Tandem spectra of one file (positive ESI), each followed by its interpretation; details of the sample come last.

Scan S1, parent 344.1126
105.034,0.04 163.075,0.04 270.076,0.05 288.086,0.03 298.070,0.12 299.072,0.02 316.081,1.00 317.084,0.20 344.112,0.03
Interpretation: Ion C18H18NO6+, likely [M+H]+ of C18H17NO6; structure open. Observed at 3.2 min.
Annotated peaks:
  163.075 = C10H11O2+
  270.076 = C15H12NO4+
  298.070 = C16H12NO5+
  316.081 = C16H14NO6+
  344.112 = precursor

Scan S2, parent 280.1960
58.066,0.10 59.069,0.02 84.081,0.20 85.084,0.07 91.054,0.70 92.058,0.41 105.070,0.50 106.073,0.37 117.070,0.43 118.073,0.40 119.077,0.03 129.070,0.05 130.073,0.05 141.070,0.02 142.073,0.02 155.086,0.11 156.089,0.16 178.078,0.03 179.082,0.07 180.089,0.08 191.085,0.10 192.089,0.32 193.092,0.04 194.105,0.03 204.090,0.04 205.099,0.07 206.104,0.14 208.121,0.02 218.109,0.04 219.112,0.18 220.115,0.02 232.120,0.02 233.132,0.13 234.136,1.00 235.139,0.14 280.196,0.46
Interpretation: Not annotated. Observed at 3.7 min.

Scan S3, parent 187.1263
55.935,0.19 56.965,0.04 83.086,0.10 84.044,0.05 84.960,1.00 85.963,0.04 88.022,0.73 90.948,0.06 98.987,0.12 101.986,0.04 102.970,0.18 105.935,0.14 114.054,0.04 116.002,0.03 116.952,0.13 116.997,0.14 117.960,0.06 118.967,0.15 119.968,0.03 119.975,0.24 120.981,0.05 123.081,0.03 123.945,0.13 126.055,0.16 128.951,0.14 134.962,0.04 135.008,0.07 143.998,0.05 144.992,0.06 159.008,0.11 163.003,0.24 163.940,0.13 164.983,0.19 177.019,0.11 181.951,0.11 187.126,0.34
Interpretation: Ion formula probably C9H19N2S+. The call may need more than this one scan. Some main peaks are unassigned, so the spectrum may be mixed. Observed at 4.2 min.

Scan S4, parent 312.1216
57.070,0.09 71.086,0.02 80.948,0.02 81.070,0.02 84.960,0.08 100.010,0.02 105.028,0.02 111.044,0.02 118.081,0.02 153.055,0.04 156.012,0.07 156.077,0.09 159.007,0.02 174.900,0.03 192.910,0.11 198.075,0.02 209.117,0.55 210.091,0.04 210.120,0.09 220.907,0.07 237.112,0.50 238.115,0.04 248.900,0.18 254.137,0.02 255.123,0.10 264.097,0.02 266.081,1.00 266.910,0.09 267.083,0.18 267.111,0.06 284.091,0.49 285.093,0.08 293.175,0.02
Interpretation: Ion C18H18NO4+, likely [M+H]+ of C18H17NO4; structure open. Observed at 4.5 min.

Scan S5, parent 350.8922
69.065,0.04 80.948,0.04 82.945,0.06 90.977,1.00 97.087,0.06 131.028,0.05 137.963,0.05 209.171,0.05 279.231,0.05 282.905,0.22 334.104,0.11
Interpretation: Reads as inorganic or metal-containing ion. A better scan would help confirm this. Observed at 4.5 min.

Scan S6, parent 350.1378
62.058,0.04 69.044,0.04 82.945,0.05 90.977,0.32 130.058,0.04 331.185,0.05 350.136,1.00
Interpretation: Ion formula C19H21NNaO4+; adduct and structure open. Another ion of the same compound would help confirm this. Observed at 5.0 min.

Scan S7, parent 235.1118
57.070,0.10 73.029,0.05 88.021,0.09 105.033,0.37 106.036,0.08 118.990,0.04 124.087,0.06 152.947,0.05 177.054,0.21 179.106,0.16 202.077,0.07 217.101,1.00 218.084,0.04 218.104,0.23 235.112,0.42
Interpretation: Ion formula probably C17H15O+. The call may need more than this one scan. Observed at 5.1 min.
Annotated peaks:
  105.033 = C7H5O+
  217.101 = C17H13+
  235.112 = precursor

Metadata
Organism or sample type: Mus musculus
Mass spectrometer: Q Exactive
Run details: run type: standard; material: feces; method: C18 UHPLC, Q Exactive, positive mode; strain: C57BL/6N
Study: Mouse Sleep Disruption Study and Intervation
